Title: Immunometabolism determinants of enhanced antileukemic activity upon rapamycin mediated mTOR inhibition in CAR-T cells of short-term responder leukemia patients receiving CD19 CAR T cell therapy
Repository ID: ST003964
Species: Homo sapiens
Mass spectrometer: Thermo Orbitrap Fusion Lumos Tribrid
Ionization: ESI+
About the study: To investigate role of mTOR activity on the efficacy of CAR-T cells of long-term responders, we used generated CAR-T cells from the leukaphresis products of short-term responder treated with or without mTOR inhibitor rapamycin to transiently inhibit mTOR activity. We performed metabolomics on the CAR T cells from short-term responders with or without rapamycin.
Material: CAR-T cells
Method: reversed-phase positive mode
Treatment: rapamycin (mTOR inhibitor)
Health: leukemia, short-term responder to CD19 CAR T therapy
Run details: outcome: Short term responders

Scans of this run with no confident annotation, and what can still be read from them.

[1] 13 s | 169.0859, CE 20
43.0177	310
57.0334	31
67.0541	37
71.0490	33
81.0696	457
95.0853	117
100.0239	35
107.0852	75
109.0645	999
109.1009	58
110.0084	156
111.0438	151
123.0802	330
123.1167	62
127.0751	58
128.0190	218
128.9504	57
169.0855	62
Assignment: C9H13O3+; most likely C9H12O3 as [M+H]+. No structure assigned.
Peak assignments: 169.0855 precursor; 127.0751 C7H11O2+; 123.0802 C8H11O+; 111.0438 C6H7O2+; 109.0645 C7H9O+; 107.0852 C8H11+; 95.0853 C7H11+; 81.0696 C6H9+; 43.0177 C2H3O+
Structure candidates for C9H12O3 [M+H]+, most likely first: 3-methyl-2-(3-oxobutyl)-2H-furan-5-one, CC(=O)CCC1OC(=O)C=C1C (27%); 3,5-dimethyl-5-(2-oxopropyl)furan-2-one, CC(=O)CC1(C)C=C(C)C(=O)O1 (14%); CC(=O)CCC1=C(C)COC1=O (in silico) (5%); none of these (54%)

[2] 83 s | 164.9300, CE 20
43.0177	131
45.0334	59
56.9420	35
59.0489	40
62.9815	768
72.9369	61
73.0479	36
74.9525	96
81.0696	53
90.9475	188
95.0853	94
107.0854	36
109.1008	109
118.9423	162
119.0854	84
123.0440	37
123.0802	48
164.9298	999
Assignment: Formula: undetermined. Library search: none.

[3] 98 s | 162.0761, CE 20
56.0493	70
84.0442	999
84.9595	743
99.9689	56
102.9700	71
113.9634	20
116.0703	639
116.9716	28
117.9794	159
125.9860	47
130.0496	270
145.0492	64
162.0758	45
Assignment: [M+H]+ of C6H11NO4, probably Glutamic acid gamma methyl ester, COC(=O)CCC(N)C(=O)O. Likely class: Carboxylic acids and derivatives.
Peak assignments: 162.0758 precursor; 145.0492 C6H9O4+; 130.0496 C5H8NO3+; 116.0703 C5H10NO2+; 84.0442 C4H6NO+; 56.0493 C3H6N+
Structure candidates for C6H11NO4 [M+H]+, most likely first: Glutamic acid gamma methyl ester, COC(=O)CCC(N)C(=O)O (72%); none of these (28%)

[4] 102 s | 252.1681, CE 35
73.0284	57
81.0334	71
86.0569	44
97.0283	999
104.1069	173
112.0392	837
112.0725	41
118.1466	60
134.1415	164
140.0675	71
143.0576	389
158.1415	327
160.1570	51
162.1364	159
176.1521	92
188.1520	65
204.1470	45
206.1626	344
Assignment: Precursor loses CH2O2 to 206.1626. Low-mass fragments fit 104.1069 C5H14NO+, 73.0284 C3H5O2+. Commonly read as 104.1069 (choline), though other structures fit. Formula: undetermined. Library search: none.

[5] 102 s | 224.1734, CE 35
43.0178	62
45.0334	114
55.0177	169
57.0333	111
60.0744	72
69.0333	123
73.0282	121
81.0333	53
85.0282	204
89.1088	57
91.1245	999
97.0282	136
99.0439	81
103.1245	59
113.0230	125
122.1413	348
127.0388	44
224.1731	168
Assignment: Low-mass fragments fit 57.0333 C3H5O+, 45.0334 C2H5O+, 43.0178 C2H3O+. Formula: undetermined. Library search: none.

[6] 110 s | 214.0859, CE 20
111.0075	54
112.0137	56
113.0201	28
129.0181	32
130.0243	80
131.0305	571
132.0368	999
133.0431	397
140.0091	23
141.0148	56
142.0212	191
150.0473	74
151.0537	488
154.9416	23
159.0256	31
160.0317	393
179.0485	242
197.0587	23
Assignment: Precursor loses H2O + NH3 to 179.0485. Formula: undetermined. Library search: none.

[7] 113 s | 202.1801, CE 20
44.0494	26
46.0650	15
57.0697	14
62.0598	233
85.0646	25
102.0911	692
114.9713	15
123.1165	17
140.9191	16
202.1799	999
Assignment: [M+H]+ of C11H23NO2, probably 4-Hydroxy-1-(2-hydroxyethyl)-2,2,6,6-tetramethylpiperidine, CC1(C)CC(O)CC(C)(C)N1CCO. Likely class: Piperidines.
Peak assignments: 202.1799 precursor; 102.0911 C5H12NO+; 62.0598 C2H8NO+
Structure candidates for C11H23NO2 [M+H]+, most likely first: 4-Hydroxy-1-(2-hydroxyethyl)-2,2,6,6-tetramethylpiperidine, CC1(C)CC(O)CC(C)(C)N1CCO (78%); 1-(2-hydroxyethyl)-2,2,5,6-tetramethylpiperidin-4-ol, CC1C(O)CC(C)(C)N(CCO)C1C (4%); 1-(2-hydroxyethyl)-2,2,5,5-tetramethylpiperidin-4-ol, CC1(C)CN(CCO)C(C)(C)CC1O (4%); none of these (14%)

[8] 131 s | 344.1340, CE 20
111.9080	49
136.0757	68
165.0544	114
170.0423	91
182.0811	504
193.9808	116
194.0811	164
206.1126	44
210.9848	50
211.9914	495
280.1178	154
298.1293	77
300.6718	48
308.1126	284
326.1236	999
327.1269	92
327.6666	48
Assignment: Likely N-Fructosyl tyrosine, O=C(O)C(Cc1ccc(O)cc1)NCC1(O)OC(CO)C(O)C1O or a close isomer (C15H21NO8, [M+H]+).
Peak assignments: 326.1236 C15H20NO7+; 308.1126 C15H18NO6+; 280.1178 C14H18NO5+; 194.0811 C10H12NO3+; 182.0811 C9H12NO3+; 165.0544 C9H9O3+; 136.0757 C8H10NO+
Structure candidates for C15H21NO8 [M+H]+, most likely first: N-(1-deoxy-fructopyranos-1-yl)-tyrosine betaine, O=C(O)C(Cc1ccc(O)cc1)NCC1(O)OCC(O)C(O)C1O (15%); N-Fructosyl tyrosine, O=C(O)C(Cc1ccc(O)cc1)NCC1(O)OC(CO)C(O)C1O (11%); O=C(O)C(Cc1ccc(O)cc1)NCC(=O)C(O)C(O)C(O)CO (3%); none of these (71%)

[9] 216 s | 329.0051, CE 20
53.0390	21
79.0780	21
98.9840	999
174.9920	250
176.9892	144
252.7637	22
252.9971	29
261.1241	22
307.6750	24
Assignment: Tentative composition C9H19Cl3O4P+. What was isolated is the M+2 isotope of that ion.

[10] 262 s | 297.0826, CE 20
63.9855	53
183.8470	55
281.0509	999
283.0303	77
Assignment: Likely siloxane background ion. A better scan would help confirm this.

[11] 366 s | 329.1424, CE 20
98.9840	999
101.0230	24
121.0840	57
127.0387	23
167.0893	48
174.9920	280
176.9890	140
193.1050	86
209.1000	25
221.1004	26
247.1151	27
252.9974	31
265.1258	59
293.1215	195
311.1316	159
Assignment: Precursor loses H2O to 311.1316, 2 H2O to 293.1215. Formula: undetermined. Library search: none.

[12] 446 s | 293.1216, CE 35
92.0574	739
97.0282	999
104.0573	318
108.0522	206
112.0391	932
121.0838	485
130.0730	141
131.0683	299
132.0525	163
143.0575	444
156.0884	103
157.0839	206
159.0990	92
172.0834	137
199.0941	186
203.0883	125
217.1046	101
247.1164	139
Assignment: Precursor loses CH2O2 to 247.1164, C6H10O5 to 131.0683. Low-mass fragments fit 112.0391 C5H6NO2+, 97.0282 C5H5O2+. Formula: undetermined. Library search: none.

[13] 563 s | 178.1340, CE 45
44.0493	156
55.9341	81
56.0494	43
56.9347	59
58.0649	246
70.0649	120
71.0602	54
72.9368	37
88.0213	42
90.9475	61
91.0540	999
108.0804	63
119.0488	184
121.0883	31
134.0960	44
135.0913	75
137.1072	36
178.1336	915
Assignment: Tentative composition C10H16N3+.
Peak assignments: 178.1336 precursor; 135.0913 C8H11N2+; 134.0960 C9H12N+; 108.0804 C7H10N+; 91.0540 C7H7+; 71.0602 C3H7N2+; 70.0649 C4H8N+; 58.0649 C3H8N+; 56.0494 C3H6N+; 44.0493 C2H6N+

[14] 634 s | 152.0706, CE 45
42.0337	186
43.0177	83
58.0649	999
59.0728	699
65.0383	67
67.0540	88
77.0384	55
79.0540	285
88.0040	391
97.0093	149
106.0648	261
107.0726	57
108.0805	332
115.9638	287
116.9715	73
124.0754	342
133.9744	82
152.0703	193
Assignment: Tentative composition C8H10NO2+.

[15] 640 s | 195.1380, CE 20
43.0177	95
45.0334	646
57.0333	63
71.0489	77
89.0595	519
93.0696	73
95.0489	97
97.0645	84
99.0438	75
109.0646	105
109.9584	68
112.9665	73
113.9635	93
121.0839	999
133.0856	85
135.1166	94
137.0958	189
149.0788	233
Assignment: Composition C12H19O2+; not identified further. The spectrum may be mixed.
Peak assignments: 137.0958 C9H13O+; 135.1166 C10H15+; 109.0646 C7H9O+; 99.0438 C5H7O2+; 97.0645 C6H9O+; 95.0489 C6H7O+; 93.0696 C7H9+; 71.0489 C4H7O+; 57.0333 C3H5O+; 45.0334 C2H5O+; 43.0177 C2H3O+
Structure candidates for C12H18O2 [M+H]+, most likely first: C=C(C)C1CC=C(C)C(OC(C)=O)C1 (10%); CC1CCC(O)C2=CC(=O)CCC21C (5%); Teuhetenone A, CC1(O)CCCC2(C)CCC(=O)C=C12 (4%); none of these (81%)

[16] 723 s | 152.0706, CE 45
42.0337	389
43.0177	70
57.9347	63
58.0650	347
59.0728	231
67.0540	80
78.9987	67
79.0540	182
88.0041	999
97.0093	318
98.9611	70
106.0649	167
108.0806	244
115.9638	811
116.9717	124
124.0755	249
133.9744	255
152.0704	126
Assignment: Tentative composition C8H10NO2+. Some main peaks are unassigned, so the spectrum may be mixed.

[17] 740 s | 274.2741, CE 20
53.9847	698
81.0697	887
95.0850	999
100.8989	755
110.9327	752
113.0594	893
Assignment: Tentative composition C16H36NO2+.

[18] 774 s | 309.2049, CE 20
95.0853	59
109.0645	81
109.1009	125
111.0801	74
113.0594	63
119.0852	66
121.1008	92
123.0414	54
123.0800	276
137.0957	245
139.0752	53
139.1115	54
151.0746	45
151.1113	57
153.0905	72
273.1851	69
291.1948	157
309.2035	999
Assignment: Precursor loses H2O to 291.1948. Low-mass fragments fit 151.1113 C10H15O+, 139.1115 C9H15O+, 139.0752 C8H11O2+, 137.0957 C9H13O+, 123.0800 C8H11O+, 121.1008 C9H13+, 119.0852 C9H11+, 113.0594 C6H9O2+, 111.0801 C7H11O+, 109.1009 C8H13+, 109.0645 C7H9O+, 95.0853 C7H11+. Formula: undetermined. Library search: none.

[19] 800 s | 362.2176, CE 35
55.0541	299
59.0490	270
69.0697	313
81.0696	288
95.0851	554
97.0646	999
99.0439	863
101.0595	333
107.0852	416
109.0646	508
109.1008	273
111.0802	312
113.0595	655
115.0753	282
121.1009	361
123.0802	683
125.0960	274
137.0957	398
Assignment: C17H32NO7+; most likely C17H28O7 as [M+NH4]+. No structure assigned.
Peak assignments: 137.0957 C9H13O+; 125.0960 C8H13O+; 123.0802 C8H11O+; 121.1009 C9H13+; 115.0753 C6H11O2+; 113.0595 C6H9O2+; 111.0802 C7H11O+; 109.1008 C8H13+; 109.0646 C7H9O+; 107.0852 C8H11+; 101.0595 C5H9O2+; 99.0439 C5H7O2+; 97.0646 C6H9O+; 95.0851 C7H11+; 81.0696 C6H9+; 69.0697 C5H9+; 59.0490 C3H7O+; 55.0541 C4H7+

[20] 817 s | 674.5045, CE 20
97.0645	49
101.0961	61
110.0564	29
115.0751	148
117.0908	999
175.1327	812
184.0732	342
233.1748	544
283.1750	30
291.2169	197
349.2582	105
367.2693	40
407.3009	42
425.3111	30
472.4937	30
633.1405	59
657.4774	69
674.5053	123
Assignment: Low-mass fragments fit 117.0908 C6H13O2+, 115.0751 C6H11O2+, 101.0961 C6H13O+. Formula: undetermined. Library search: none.

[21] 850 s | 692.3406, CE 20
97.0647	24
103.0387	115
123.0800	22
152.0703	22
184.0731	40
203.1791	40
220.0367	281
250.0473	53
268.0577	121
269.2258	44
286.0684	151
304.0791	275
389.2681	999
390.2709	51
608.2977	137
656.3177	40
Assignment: Tentative formulas, best first: C32H55NO13P+ 0.86; C37H51NNaO10+ 0.11. Assuming C32H55NO13P+: fragment formulas: 608.2977 C31H47NO9P+, 389.2681 C24H37O4+, 304.0791 C8H19NO9P+, 286.0684 C8H17NO8P+, 269.2258 C20H29+, 268.0577 C8H15NO7P+, 250.0473 C8H13NO6P+, 220.0367 C7H11NO5P+, 203.1791 C15H23+, 184.0731 C5H15NO4P+, 103.0387 C4H7O3+. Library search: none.

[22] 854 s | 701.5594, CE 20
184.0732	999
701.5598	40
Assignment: C39H78N2O6P+; most likely C39H77N2O6P as [M+H]+. No structure assigned. A better scan would help confirm this.
Peak assignments: 701.5598 precursor; 184.0732 C5H15NO4P+

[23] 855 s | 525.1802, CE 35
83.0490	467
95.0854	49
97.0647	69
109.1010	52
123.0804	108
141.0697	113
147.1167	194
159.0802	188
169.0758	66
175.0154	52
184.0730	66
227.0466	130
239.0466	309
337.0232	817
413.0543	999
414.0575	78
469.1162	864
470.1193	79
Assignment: Precursor loses C4H8 to 469.1162. Low-mass fragments fit 169.0758 C11H9N2+, 147.1167 C11H15+, 141.0697 C11H9+, 123.0804 C8H11O+, 109.1010 C8H13+, 97.0647 C6H9O+, 83.0490 C5H7O+. Formula: undetermined. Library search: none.

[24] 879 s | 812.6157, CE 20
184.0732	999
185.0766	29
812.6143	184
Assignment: C46H87NO8P+; most likely C46H86NO8P as [M+H]+. No structure assigned.
Peak assignments: 812.6143 precursor; 184.0732 C5H15NO4P+

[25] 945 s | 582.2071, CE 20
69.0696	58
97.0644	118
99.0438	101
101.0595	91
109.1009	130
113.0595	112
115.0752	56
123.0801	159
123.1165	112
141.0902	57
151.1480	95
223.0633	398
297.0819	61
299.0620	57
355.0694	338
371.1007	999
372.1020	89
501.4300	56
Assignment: Low-mass fragments fit 151.1480 C11H19+, 123.1165 C9H15+, 123.0801 C8H11O+, 115.0752 C6H11O2+, 113.0595 C6H9O2+, 109.1009 C8H13+, 101.0595 C5H9O2+, 99.0438 C5H7O2+, 97.0644 C6H9O+, 69.0696 C5H9+. Formula: undetermined. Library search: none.
